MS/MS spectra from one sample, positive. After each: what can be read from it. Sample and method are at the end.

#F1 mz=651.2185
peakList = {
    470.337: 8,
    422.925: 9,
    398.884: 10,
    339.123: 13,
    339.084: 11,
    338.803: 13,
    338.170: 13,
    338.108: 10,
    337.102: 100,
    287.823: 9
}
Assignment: [2M+Na]+ of C18H18O5, probably Diethylene glycol dibenzoate, O=C(OCCOCCOC(=O)c1ccccc1)c1ccccc1. This ion alone may not settle the call. RT 124 s.

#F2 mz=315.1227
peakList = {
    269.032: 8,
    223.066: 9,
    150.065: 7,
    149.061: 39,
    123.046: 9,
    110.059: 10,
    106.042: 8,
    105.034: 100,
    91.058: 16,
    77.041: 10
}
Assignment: Tentatively Diethylene glycol dibenzoate, O=C(OCCOCCOC(=O)c1ccccc1)c1ccccc1 or a related isomer (C18H18O5, [M+H]+). RT 193 s.
Peak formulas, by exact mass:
  105.034 C7H5O+
Structure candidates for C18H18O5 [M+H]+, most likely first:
  Diethylene glycol dibenzoate, O=C(OCCOCCOC(=O)c1ccccc1)c1ccccc1 0.43
  2-[2-(2-benzoyloxyethoxy)ethyl]benzoic acid, O=C(OCCOCCc1ccccc1C(=O)O)c1ccccc1 0.03
  none of these 0.54

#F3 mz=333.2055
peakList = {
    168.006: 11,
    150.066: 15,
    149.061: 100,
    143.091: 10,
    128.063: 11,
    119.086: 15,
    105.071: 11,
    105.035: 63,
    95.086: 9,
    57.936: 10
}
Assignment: Likely formula C20H28O4 ([M+H]+, ion C20H29O4+). RT 315 s.
Peak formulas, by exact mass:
  149.061 C9H9O2+
  119.086 C9H11+
  105.071 C8H9+
  95.086 C7H11+

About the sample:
Organism or sample type: Porites
MS platform: maXis
Study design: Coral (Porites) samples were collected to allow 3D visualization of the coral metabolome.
Sample metadata: material: coral tissue
Data set: 3D Coral Metabolomics
